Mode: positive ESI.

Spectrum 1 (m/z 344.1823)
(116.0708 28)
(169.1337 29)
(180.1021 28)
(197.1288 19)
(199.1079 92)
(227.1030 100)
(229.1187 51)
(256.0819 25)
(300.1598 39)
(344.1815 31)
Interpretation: [M+H]+ of C15H25N3O6; a weak lead is Pro-Glu-Val, CC(C)C(NC(=O)C(CCC(=O)O)NC(=O)C1CCCN1)C(=O)O or something close to it. RT 0.9 min.
Peaks: 344.1815 precursor; 256.0819 C11H14NO6+ loss of C4H12N2; 229.1187 C10H17N2O4+; 227.1030 C10H15N2O4+; 199.1079 C9H15N2O3+; 197.1288 C10H17N2O2+; 180.1021 C10H14NO2+; 169.1337 C9H17N2O+; 116.0708 C5H10NO2+
Ranked candidates for C15H25N3O6 [M+H]+: Pro-Glu-Val, CC(C)C(NC(=O)C(CCC(=O)O)NC(=O)C1CCCN1)C(=O)O (0.43); not listed (0.57)

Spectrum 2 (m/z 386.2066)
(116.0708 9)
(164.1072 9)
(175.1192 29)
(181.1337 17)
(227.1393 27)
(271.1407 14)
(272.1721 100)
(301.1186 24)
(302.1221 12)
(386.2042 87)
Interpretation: Small ions: 164.1072 C10H14NO+, 116.0708 C5H10NO2+. RT 0.9 min.

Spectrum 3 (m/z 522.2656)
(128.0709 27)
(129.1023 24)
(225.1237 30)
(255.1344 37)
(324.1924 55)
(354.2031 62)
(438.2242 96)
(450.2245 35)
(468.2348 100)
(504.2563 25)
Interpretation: Precursor loses H2O to 504.2563, 3 H2O to 468.2348. Formula candidates: C22H40N3O11+, score 0.52. The first would be C22H39N3O11 as [M+H]+. Assuming C22H40N3O11+: main product ions: 504.2563 C22H38N3O10+, 468.2348 C22H34N3O8+, 450.2245 C22H32N3O7+, 438.2242 C21H32N3O7+, 354.2031 C17H28N3O5+, 324.1924 C16H26N3O4+, 255.1344 C12H19N2O4+, 225.1237 C11H17N2O3+, 128.0709 C6H10NO2+. RT 0.9 min.

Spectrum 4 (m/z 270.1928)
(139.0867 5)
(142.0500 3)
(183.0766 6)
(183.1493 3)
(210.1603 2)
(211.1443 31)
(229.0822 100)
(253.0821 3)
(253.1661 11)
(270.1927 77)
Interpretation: Composition C12H24N5O2+; not identified further. A better scan would help confirm this. RT 1.0 min.

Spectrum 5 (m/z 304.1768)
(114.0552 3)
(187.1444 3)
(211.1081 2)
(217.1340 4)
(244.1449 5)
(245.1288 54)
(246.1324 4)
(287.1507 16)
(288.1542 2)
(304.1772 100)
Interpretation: [M+H]+ of C15H21N5O2; a weak lead is N=C(N)NCCCC1NC(=O)C(Cc2ccccc2)NC1=O or something close to it. RT 1.0 min.
Peaks: 304.1772 precursor; 287.1507 C15H19N4O2+ loss of NH3; 245.1288 C14H17N2O2+ loss of CH5N3; 244.1449 C14H18N3O+ loss of CH4N2O; 217.1340 C13H17N2O+ loss of C2H5N3O; 187.1444 C9H19N2O2+; 114.0552 C5H8NO2+
Ranked candidates for C15H21N5O2 [M+H]+: N=C(N)NCCCC1NC(=O)C(Cc2ccccc2)NC1=O (0.63); not listed (0.37)

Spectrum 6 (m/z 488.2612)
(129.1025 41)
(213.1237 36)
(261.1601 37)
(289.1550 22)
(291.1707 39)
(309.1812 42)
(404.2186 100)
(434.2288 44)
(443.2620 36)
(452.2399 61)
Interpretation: Likely formula C22H37N3O9 ([M+H]+, ion C22H38N3O9+). RT 1.0 min.
Peaks: 452.2399 C22H34N3O7+ loss of 2 H2O; 443.2620 C21H37N3O7+•; 434.2288 C22H32N3O6+ loss of 3 H2O; 404.2186 C21H30N3O5+ loss of CH8O4; 309.1812 C16H25N2O4+; 291.1707 C16H23N2O3+; 261.1601 C15H21N2O2+; 213.1237 C10H17N2O3+

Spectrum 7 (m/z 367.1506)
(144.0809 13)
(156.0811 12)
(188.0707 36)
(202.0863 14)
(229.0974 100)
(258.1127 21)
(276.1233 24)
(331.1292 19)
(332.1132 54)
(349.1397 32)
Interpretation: Likely 1-beta-D-Glucopyranosyl-L-tryptophan, NC(Cc1cn(C2OC(CO)C(O)C(O)C2O)c2ccccc12)C(=O)O or a close isomer (C17H22N2O7, [M+H]+). RT 1.0 min.
Peaks: 349.1397 C17H21N2O6+ loss of H2O; 332.1132 C17H18NO6+ loss of H2O + NH3; 331.1292 C17H19N2O5+ loss of 2 H2O; 276.1233 C15H18NO4+ loss of C2H5NO3; 258.1127 C15H16NO3+; 229.0974 C13H13N2O2+; 202.0863 C12H12NO2+; 188.0707 C11H10NO2+; 156.0811 C11H10N+; 144.0809 C10H10N+
Ranked candidates for C17H22N2O7 [M+H]+: Tryptophan 2-C-mannoside, NC(Cc1c(C2OC(CO)C(O)C(O)C2O)[nH]c2ccccc12)C(=O)O (0.30); 1-beta-D-Glucopyranosyl-L-tryptophan, NC(Cc1cn(C2OC(CO)C(O)C(O)C2O)c2ccccc12)C(=O)O (0.22); O=C(O)C1Cc2c([nH]c3ccccc23)C(C(O)C(O)C(O)C(O)CO)N1 (0.03); not listed (0.45)

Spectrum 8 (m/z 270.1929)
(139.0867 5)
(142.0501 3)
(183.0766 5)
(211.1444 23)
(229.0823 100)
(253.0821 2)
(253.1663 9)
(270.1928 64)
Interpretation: Composition C12H24N5O2+; not identified further. A better scan would help confirm this. Much of the strong signal is not assigned to this ion. RT 1.0 min.

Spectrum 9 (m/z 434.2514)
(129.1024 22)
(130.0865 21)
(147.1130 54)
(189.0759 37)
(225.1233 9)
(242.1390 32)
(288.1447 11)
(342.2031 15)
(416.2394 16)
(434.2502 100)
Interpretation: Likely formula C19H35N3O8 ([M+H]+, ion C19H36N3O8+). RT 1.1 min.
Peaks: 434.2502 precursor; 416.2394 C19H34N3O7+ loss of H2O; 342.2031 C16H28N3O5+ loss of C3H8O3; 288.1447 C13H22NO6+; 242.1390 C12H20NO4+; 225.1233 C11H17N2O3+; 189.0759 C8H13O5+; 147.1130 C6H15N2O2+; 130.0865 C6H12NO2+

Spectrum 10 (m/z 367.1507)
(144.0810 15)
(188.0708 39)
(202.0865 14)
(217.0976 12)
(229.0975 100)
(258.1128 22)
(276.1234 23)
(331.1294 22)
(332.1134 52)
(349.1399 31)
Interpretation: Likely 1-beta-D-Glucopyranosyl-L-tryptophan, NC(Cc1cn(C2OC(CO)C(O)C(O)C2O)c2ccccc12)C(=O)O or a close isomer (C17H22N2O7, [M+H]+). RT 1.1 min.
Peaks: 349.1399 C17H21N2O6+ loss of H2O; 332.1134 C17H18NO6+ loss of H2O + NH3; 331.1294 C17H19N2O5+ loss of 2 H2O; 276.1234 C15H18NO4+ loss of C2H5NO3; 258.1128 C15H16NO3+; 229.0975 C13H13N2O2+; 217.0976 C12H13N2O2+; 202.0865 C12H12NO2+; 188.0708 C11H10NO2+; 144.0810 C10H10N+
Ranked candidates for C17H22N2O7 [M+H]+: Tryptophan 2-C-mannoside, NC(Cc1c(C2OC(CO)C(O)C(O)C2O)[nH]c2ccccc12)C(=O)O (0.30); 1-beta-D-Glucopyranosyl-L-tryptophan, NC(Cc1cn(C2OC(CO)C(O)C(O)C2O)c2ccccc12)C(=O)O (0.22); O=C(O)C1Cc2c([nH]c3ccccc23)C(C(O)C(O)C(O)C(O)CO)N1 (0.03); not listed (0.45)

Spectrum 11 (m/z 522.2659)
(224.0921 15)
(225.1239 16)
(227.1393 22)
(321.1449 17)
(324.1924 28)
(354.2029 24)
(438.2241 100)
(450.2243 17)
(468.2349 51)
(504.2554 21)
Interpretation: Precursor loses H2O to 504.2554, 3 H2O to 468.2349. RT 1.1 min.

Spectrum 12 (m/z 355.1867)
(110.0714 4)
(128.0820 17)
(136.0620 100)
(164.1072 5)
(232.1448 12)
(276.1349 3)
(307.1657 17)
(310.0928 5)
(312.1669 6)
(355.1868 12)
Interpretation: Small ions: 136.0620 C5H6N5+, 128.0820 C5H10N3O+. RT 1.1 min.

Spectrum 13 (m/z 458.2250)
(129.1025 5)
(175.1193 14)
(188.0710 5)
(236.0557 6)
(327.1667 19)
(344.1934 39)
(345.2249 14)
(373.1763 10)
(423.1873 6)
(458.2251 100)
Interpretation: Precursor loses H2O + NH3 to 423.1873. RT 1.2 min.

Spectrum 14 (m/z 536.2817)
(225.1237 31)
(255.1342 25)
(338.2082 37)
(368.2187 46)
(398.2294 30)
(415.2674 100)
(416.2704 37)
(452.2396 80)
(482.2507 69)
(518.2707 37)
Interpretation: Precursor loses H2O to 518.2707, 3 H2O to 482.2507. RT 1.2 min.

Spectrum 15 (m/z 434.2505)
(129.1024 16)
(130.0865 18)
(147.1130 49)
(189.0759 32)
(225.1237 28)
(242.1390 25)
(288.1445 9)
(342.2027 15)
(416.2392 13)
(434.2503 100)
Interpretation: Likely formula C19H35N3O8 ([M+H]+, ion C19H36N3O8+). RT 1.2 min.
Peaks: 434.2503 precursor; 416.2392 C19H34N3O7+ loss of H2O; 342.2027 C16H28N3O5+ loss of C3H8O3; 288.1445 C13H22NO6+; 242.1390 C12H20NO4+; 225.1237 C11H17N2O3+; 189.0759 C8H13O5+; 147.1130 C6H15N2O2+; 130.0865 C6H12NO2+

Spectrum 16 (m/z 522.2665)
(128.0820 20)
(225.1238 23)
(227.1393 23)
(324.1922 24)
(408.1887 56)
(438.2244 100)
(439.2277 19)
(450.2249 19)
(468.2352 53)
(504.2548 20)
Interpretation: Precursor loses H2O to 504.2548, 3 H2O to 468.2352. Small ions: 128.0820 C5H10N3O+. RT 1.2 min.

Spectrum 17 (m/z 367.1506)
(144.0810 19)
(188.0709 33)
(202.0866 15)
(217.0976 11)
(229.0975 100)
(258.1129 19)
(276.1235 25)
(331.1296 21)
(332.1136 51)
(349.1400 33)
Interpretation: Likely 1-beta-D-Glucopyranosyl-L-tryptophan, NC(Cc1cn(C2OC(CO)C(O)C(O)C2O)c2ccccc12)C(=O)O or a close isomer (C17H22N2O7, [M+H]+). RT 1.2 min.
Peaks: 349.1400 C17H21N2O6+ loss of H2O; 332.1136 C17H18NO6+ loss of H2O + NH3; 331.1296 C17H19N2O5+ loss of 2 H2O; 276.1235 C15H18NO4+ loss of C2H5NO3; 258.1129 C15H16NO3+; 229.0975 C13H13N2O2+; 217.0976 C12H13N2O2+; 202.0866 C12H12NO2+; 188.0709 C11H10NO2+; 144.0810 C10H10N+
Ranked candidates for C17H22N2O7 [M+H]+: Tryptophan 2-C-mannoside, NC(Cc1c(C2OC(CO)C(O)C(O)C2O)[nH]c2ccccc12)C(=O)O (0.30); 1-beta-D-Glucopyranosyl-L-tryptophan, NC(Cc1cn(C2OC(CO)C(O)C(O)C2O)c2ccccc12)C(=O)O (0.22); O=C(O)C1Cc2c([nH]c3ccccc23)C(C(O)C(O)C(O)C(O)CO)N1 (0.03); not listed (0.45)

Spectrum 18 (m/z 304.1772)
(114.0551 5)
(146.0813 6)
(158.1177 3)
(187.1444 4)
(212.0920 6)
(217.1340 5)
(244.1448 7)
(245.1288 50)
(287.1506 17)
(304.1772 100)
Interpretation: [M+H]+ of C15H21N5O2; a weak lead is N=C(N)NCCCC1NC(=O)C(Cc2ccccc2)NC1=O or something close to it. RT 1.2 min.
Peaks: 304.1772 precursor; 287.1506 C15H19N4O2+ loss of NH3; 245.1288 C14H17N2O2+ loss of CH5N3; 244.1448 C14H18N3O+ loss of CH4N2O; 217.1340 C13H17N2O+ loss of C2H5N3O; 187.1444 C9H19N2O2+; 158.1177 C8H16NO2+; 114.0551 C5H8NO2+
Ranked candidates for C15H21N5O2 [M+H]+: N=C(N)NCCCC1NC(=O)C(Cc2ccccc2)NC1=O (0.63); not listed (0.37)

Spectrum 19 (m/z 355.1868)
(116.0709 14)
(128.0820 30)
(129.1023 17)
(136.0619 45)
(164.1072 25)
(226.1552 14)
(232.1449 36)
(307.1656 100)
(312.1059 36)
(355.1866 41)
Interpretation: Ion formula probably C17H27N2O6+. Possibly formed in the source. RT 1.2 min.

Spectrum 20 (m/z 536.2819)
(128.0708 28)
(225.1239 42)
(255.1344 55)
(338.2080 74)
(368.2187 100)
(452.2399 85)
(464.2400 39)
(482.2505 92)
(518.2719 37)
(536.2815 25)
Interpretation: Precursor loses H2O to 518.2719, 3 H2O to 482.2505. Small ions: 128.0708 C6H10NO2+. Formula candidates: C23H42N3O11+, score 0.27. RT 1.3 min.

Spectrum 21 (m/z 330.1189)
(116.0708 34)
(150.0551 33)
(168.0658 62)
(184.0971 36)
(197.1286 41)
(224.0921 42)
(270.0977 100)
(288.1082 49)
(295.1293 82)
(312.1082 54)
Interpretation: Likely formula C14H19NO8 ([M+H]+, ion C14H20NO8+). RT 1.3 min.
Peaks: 312.1082 C14H18NO7+ loss of H2O; 288.1082 C12H18NO7+ loss of C2H2O; 270.0977 C12H16NO6+ loss of C2H4O2; 224.0921 C11H14NO4+; 184.0971 C9H14NO3+; 168.0658 C8H10NO3+; 150.0551 C8H8NO2+; 116.0708 C5H10NO2+
Ranked candidates for C14H19NO8 [M+H]+: CC(=O)OCC1OC2OC(C)=NC2C(OC(C)=O)C1OC(C)=O (0.20); Lithospermoside, N#CC=C1C=CC(O)C(O)C1OC1OC(CO)C(O)C(O)C1O (0.08); CC(=O)NC12CC(O)C3OC(OC3C1OC(C)=O)C2OC(C)=O (0.04); not listed (0.68)

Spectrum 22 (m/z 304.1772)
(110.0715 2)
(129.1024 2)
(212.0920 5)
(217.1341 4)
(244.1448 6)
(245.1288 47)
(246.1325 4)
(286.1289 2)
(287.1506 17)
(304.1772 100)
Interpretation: [M+H]+ of C15H21N5O2; a weak lead is N=C(N)NCCCC1NC(=O)C(Cc2ccccc2)NC1=O or something close to it. RT 1.3 min.
Peaks: 304.1772 precursor; 287.1506 C15H19N4O2+ loss of NH3; 245.1288 C14H17N2O2+ loss of CH5N3; 244.1448 C14H18N3O+ loss of CH4N2O; 217.1341 C13H17N2O+ loss of C2H5N3O
Ranked candidates for C15H21N5O2 [M+H]+: N=C(N)NCCCC1NC(=O)C(Cc2ccccc2)NC1=O (0.64); not listed (0.36)

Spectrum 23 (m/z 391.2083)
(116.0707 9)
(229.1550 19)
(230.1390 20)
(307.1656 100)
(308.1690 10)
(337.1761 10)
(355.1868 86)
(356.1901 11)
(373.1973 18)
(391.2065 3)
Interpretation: Ion formula probably C17H31N2O8+. RT 1.3 min.
Peaks: 391.2065 precursor; 373.1973 C17H29N2O7+ loss of H2O; 355.1868 C17H27N2O6+ loss of 2 H2O; 337.1761 C17H25N2O5+ loss of 3 H2O; 307.1656 C16H23N2O4+ loss of CH8O4; 230.1390 C11H20NO4+; 229.1550 C11H21N2O3+; 116.0707 C5H10NO2+

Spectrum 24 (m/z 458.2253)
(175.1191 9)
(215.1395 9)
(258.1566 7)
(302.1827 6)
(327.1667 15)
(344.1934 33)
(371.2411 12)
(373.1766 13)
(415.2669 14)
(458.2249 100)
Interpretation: Not annotated. RT 1.4 min.

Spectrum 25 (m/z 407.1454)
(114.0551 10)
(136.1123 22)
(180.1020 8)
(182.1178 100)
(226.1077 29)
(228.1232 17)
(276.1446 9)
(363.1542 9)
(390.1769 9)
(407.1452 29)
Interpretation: Formula candidates: C19H23N2O8+, score 0.52. The first would be C19H22N2O8 as [M+H]+. Assuming C19H23N2O8+: main product ions: 363.1542 C18H23N2O6+, 228.1232 C11H18NO4+, 226.1077 C11H16NO4+, 182.1178 C10H16NO2+, 180.1020 C10H14NO2+, 136.1123 C9H14N+, 114.0551 C5H8NO2+. RT 1.4 min.

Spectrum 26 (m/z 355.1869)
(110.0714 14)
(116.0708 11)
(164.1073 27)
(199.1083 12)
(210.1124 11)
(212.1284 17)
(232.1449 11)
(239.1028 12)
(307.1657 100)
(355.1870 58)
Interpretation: Ion formula probably C17H27N2O6+. A better scan would help confirm this. RT 1.4 min.
Peaks: 355.1870 precursor; 307.1657 C16H23N2O4+ loss of CH4O2; 239.1028 C11H15N2O4+; 212.1284 C11H18NO3+; 210.1124 C11H16NO3+; 199.1083 C9H15N2O3+; 164.1073 C10H14NO+; 116.0708 C5H10NO2+

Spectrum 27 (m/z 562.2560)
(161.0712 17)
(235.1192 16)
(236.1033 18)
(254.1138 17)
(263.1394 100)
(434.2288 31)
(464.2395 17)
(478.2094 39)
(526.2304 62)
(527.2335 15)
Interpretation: Unassigned. RT 1.4 min.

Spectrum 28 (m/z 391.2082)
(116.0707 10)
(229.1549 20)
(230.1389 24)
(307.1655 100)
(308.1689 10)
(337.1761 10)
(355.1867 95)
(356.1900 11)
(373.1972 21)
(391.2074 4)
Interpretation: Likely formula C17H30N2O8 ([M+H]+, ion C17H31N2O8+). RT 1.4 min.
Peaks: 391.2074 precursor; 373.1972 C17H29N2O7+ loss of H2O; 355.1867 C17H27N2O6+ loss of 2 H2O; 337.1761 C17H25N2O5+ loss of 3 H2O; 307.1655 C16H23N2O4+ loss of CH8O4; 230.1389 C11H20NO4+; 229.1549 C11H21N2O3+; 116.0707 C5H10NO2+
Ranked candidates for C17H30N2O8 [M+H]+: CC(C)CC(NCC(=O)C(O)C(O)C(O)CO)C(=O)N1CCCC1C(=O)O (in silico) (0.17); CCC(C)C(NCC(=O)C(O)C(O)C(O)CO)C(=O)N1CCCC1C(=O)O (in silico) (0.03); not listed (0.80)

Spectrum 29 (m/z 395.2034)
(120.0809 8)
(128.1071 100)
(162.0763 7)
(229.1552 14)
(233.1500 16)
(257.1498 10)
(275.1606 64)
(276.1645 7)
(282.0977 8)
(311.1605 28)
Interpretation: Precursor loses C6H10O5 to 233.1500. Small ions: 162.0763 C6H12NO4+, 128.1071 C7H14NO+, 120.0809 C8H10N+. Formula candidates: C17H35N2O4S2+, score 0.23. RT 1.4 min.

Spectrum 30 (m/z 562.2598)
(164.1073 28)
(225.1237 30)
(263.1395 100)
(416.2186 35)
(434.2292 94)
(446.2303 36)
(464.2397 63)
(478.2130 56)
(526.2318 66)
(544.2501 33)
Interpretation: Precursor loses H2O to 544.2501. Small ions: 164.1073 C10H14NO+. RT 1.4 min.

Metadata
Organism or sample type: Bradyrhizobium sp. CF659
Acquired on: Q Exactive
Strain: Bradyrhizobium sp. CF659
Medium: R2A
Extract: methanol-water (1:1)
Material: culture supernatant
Method: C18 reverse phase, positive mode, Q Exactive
Title: Populus trees 153 microbial isolates
Keywords: Populus tree, Plant-microbiome
